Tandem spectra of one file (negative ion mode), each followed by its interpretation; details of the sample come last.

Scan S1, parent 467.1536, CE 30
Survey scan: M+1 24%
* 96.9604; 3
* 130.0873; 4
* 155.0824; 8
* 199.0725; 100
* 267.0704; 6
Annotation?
Formula candidates: C18H23N6O9- (score 0.37, explains 87%). Low-mass fragments fit 155.0824 C7H11N2O2-. RT 1.2 min.

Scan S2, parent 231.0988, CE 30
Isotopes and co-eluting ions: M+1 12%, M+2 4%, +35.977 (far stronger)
* 74.0247; 34 = C2H4NO2-
* 101.0720; 36 = C4H9N2O-
* 109.0169; 3
* 110.0248; 3
* 113.0356; 11 = C4H5N2O2-
* 116.0717; 100 = C5H10NO2-
* 126.0561; 6 = C6H8NO2-
* 126.0924; 5 = C7H12NO-
* 127.0877; 2
* 130.0510; 3
* 130.0876; 3
* 142.0872; 4
* 143.0826; 13 = C6H11N2O2- (loss of C3H4O3)
* 143.1189; 7 = C7H15N2O- (loss of C2O4)
* 145.0621; 3
* 152.0719; 2
* 169.0983; 24 = C8H13N2O2- (loss of CH2O3)
* 170.0827; 3
* 187.0726; 57 = C7H11N2O4- (loss of C2H4O)
* 187.1064; 12
* 196.0613; 11 = C9H10NO4- (loss of H2O + NH3)
* 213.0880; 25 = C9H13N2O4- (loss of H2O)
* 231.0981; 4 = precursor
Annotation?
[M-H]- of C9H16N2O5; probably Aspartyl-Valine, CC(C)C(NC(=O)C(N)CC(=O)O)C(=O)O or a near isomer. Likely class: Carboxylic acids and derivatives. Estimated probability 0.72. RT 1.2 min.
Chance of each structure for C9H16N2O5 [M-H]-: Aspartyl-Valine, CC(C)C(NC(=O)C(N)CC(=O)O)C(=O)O, p=0.72; not listed, p=0.28

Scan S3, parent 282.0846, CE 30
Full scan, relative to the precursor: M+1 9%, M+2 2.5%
* 150.0421; 100 = C5H4N5O-
* 282.0844; 20 = precursor
Best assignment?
[M-H]- of C10H13N5O5; best candidate, uncertain: Guanosine, Nc1nc2c(ncn2C2OC(CO)C(O)C2O)c(=O)[nH]1. Likely class: Purine nucleosides. Estimated probability 0.65. RT 1.1 min.
Chance of each structure for C10H13N5O5 [M-H]-: Guanosine, Nc1nc2c(ncn2C2OC(CO)C(O)C2O)c(=O)[nH]1, p=0.65; Crotonoside, Nc1nc(O)nc2c1ncn2C1OC(CO)C(O)C1O, p=0.06; not listed, p=0.29

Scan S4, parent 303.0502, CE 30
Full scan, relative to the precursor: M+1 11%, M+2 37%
* 135.0312; 20 = C5H3N4O-
* 215.0675; 4
* 267.0735; 100 = C10H11N4O5- (loss of HCl)
* 272.1625; 2
Identity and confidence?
Likely Inosine, O=c1nc[nH]c2c1ncn2C1OC(CO)C(O)C1O (C10H12N4O5, [M+Cl]-). Estimated probability 0.76. RT 1.2 min.
Chance of each structure for C10H12N4O5 [M+Cl]-: Inosine, O=c1nc[nH]c2c1ncn2C1OC(CO)C(O)C1O, p=0.76; not listed, p=0.24

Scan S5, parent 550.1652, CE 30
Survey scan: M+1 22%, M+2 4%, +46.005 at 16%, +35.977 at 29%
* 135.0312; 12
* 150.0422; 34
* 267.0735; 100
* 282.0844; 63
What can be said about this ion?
Formula candidates: C19H28N5O14- (score 0.26, explains 100%). Low-mass fragments fit 135.0312 C5H3N4O-. RT 1.1 min.

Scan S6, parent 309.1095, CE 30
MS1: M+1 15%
* 84.0455; 6 = C4H6NO-
* 102.0561; 11 = C4H8NO2-
* 107.0506; 5 = C7H7O-
* 113.0720; 7 = C5H9N2O-
* 127.0511; 4 = C5H7N2O2-
* 128.0354; 50 = C5H6NO3-
* 129.0385; 3
* 141.0670; 14 = C6H9N2O2-
* 146.0457; 9 = C5H8NO4-
* 159.0768; 6 = C6H11N2O3-
* 179.0824; 6 = C9H11N2O2-
* 180.0456; 2
* 180.0667; 100 = C9H10NO3-
* 185.0569; 20 = C7H9N2O4-
* 204.1030; 5 = C12H14NO2-
* 241.0831; 8 = C10H13N2O5- (loss of C4H4O)
* 247.1085; 6 = C13H15N2O3- (loss of CH2O3)
* 263.0656; 8
* 265.1194; 49 = C13H17N2O4- (loss of CO2)
* 291.0988; 30 = C14H15N2O5- (loss of H2O)
* 309.1093; 41 = precursor
Identity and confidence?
[M-H]- of C14H18N2O6; probably tyrosylglutamic acid, NC(Cc1ccc(O)cc1)C(=O)NC(CCC(=O)O)C(=O)O or a near isomer. Likely class: Carboxylic acids and derivatives. Estimated probability 0.74. RT 1.1 min.
Chance of each structure for C14H18N2O6 [M-H]-: tyrosylglutamic acid, NC(Cc1ccc(O)cc1)C(=O)NC(CCC(=O)O)C(=O)O, p=0.74; not listed, p=0.26

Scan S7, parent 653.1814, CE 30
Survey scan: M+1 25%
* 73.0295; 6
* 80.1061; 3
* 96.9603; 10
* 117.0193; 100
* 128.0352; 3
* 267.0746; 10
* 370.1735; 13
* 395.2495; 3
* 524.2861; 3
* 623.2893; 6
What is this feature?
Low-mass fragments fit 117.0193 C4H5O4-, 73.0295 C3H5O2-. RT 1.2 min.

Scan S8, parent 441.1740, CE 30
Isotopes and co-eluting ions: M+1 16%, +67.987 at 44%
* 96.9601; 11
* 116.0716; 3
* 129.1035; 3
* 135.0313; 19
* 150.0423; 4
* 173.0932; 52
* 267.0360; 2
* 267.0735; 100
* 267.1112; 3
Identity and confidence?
Formula candidates: C17H25N6O8- (score 0.26, explains 76%). Low-mass fragments fit 173.0932 C7H13N2O3-, 135.0313 C5H3N4O-. RT 1.2 min.

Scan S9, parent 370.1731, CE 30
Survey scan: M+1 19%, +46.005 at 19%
* 74.0248; 40 = C2H4NO2-
* 87.0565; 7 = C3H7N2O-
* 88.0403; 19 = C3H6NO2-
* 101.0723; 4 = C4H9N2O-
* 127.0514; 24 = C5H7N2O2-
* 128.0353; 18 = C5H6NO3-
* 144.0776; 14 = C5H10N3O2-
* 145.0616; 18 = C5H9N2O3-
* 158.0941; 6 = C6H12N3O2-
* 167.0835; 5 = C8H11N2O2-
* 170.0570; 11 = C6H8N3O3-
* 170.0934; 16 = C7H12N3O2-
* 172.1103; 7
* 184.0735; 7 = C7H10N3O3-
* 184.1101; 7 = C8H14N3O2-
* 185.0939; 5 = C8H13N2O3-
* 198.1249; 37 = C9H16N3O2-
* 216.0993; 5 = C8H14N3O4-
* 224.1056; 4
* 241.0855; 8 = C13H11N3O2-•
* 242.1148; 26 = C10H16N3O4-
* 269.1646; 8
* 295.1419; 12 = C13H19N4O4- (loss of C2H5NO2)
* 296.0900; 4
* 313.1532; 5
* 326.1860; 5
* 352.1669; 4
* 370.1754; 100 = precursor
Best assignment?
C15H24N5O6-; most likely C15H25N5O6 as [M-H]-. No structure assigned. Likely class: Polypeptides. A better scan would help confirm this. Estimated probability 0.93. RT 1.1 min.
Chance of each structure for C15H25N5O6 [M-H]-: CC(NC(=O)CNC(=O)C(C)NC(=O)C1CCCN1C(=O)CN)C(=O)O, p=0.46; not listed, p=0.54

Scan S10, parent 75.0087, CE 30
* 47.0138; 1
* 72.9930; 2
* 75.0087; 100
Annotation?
Ion formula C2H3O3-; adduct and structure open. Possibly formed in the source. RT 1.1 min.

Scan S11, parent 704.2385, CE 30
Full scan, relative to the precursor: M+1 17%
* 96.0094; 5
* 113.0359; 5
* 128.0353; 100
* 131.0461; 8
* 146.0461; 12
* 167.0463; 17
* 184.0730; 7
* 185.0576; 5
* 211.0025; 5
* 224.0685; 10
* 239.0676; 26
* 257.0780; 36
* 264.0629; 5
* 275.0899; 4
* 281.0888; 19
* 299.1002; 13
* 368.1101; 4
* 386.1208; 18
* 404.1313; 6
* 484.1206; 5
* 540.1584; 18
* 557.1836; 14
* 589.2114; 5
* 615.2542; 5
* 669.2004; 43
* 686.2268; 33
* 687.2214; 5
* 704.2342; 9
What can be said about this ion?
Mass differences fit H2O to 686.2268, H2O + NH3 to 669.2004. Low-mass fragments fit 146.0461 C5H8NO4-, 128.0353 C5H6NO3-, 113.0359 C4H5N2O2-. RT 1.1 min.

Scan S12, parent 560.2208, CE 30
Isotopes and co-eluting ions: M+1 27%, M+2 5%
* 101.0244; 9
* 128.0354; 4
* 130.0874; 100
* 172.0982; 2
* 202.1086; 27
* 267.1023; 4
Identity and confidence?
Formula candidates: C32H35NO6P- (score 0.63, explains 92%). The first would be C32H36NO6P as [M-H]-. Assuming C32H35NO6P-: fragments: 130.0874 C6H12NO2-, 101.0244 C4H5O3-. RT 1.2 min.

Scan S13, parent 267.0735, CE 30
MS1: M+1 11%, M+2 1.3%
* 135.0312; 100 = C5H3N4O-
* 267.0734; 73 = precursor
Identity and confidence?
C10H11N4O5-; most likely C10H12N4O5 as [M-H]-. No structure assigned. A better scan would help confirm this. Estimated probability 0.90. RT 1.2 min.
Chance of each structure for C10H12N4O5 [M-H]-: Inosine, O=c1nc[nH]c2c1ncn2C1OC(CO)C(O)C1O, p=0.39; Allopurinol riboside, OCC1OC(n2ncc3c(O)ncnc32)C(O)C1O, p=0.13; O=c1c2[nH]cnc2ncn1C1OC(CO)C(O)C1O, p=0.04; O=c1ncn(C2OC(CO)C(O)C2O)c2nc[nH]c12, p=0.03; not listed, p=0.41

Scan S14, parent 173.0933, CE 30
* 67.0188; 2
* 73.0407; 11 = C2H5N2O-
* 85.0295; 91 = C4H5O2- (loss of C3H8N2O)
* 100.0766; 2
* 111.0088; 36
* 116.0717; 52 = C5H10NO2- (loss of C2H3NO)
* 129.0193; 23
* 129.1033; 67 = C6H13N2O- (loss of CO2)
* 131.0825; 5 = C5H11N2O2- (loss of C2H2O)
* 173.0932; 100 = precursor
Identity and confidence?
[M-H]- of C7H14N2O3; a weak lead is Gly-Val, CC(C)C(NC(=O)CN)C(=O)O or something close to it. Likely class: Carboxylic acids and derivatives. Estimated probability 0.67. The spectrum may be mixed. RT 1.1 min.
Chance of each structure for C7H14N2O3 [M-H]-: Gly-Val, CC(C)C(NC(=O)CN)C(=O)O, p=0.67; Glycylnorvaline, CCCC(NC(=O)CN)C(=O)O, p=0.04; not listed, p=0.29

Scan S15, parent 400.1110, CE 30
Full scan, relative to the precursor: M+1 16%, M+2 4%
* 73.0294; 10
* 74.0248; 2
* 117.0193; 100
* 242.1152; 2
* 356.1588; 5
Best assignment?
Formula candidates: C14H26NO8S2- (score 0.28, explains 81%). Low-mass fragments fit 117.0193 C4H5O4-, 73.0294 C3H5O2-. RT 1.1 min.

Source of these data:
Sample origin: Lacticaseibacillus casei
MS platform: Thermo Orbitrap Exploris 120
Study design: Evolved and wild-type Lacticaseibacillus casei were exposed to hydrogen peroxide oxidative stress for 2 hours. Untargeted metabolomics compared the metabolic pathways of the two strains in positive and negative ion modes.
Dose: 1.5 mM
Time: 2 hours
Material: bacterial cells
Medium: MRS
Treatment: hydrogen peroxide oxidative stress
Method: negative ion mode, reversed phase
Genotype: evolved strain
Project: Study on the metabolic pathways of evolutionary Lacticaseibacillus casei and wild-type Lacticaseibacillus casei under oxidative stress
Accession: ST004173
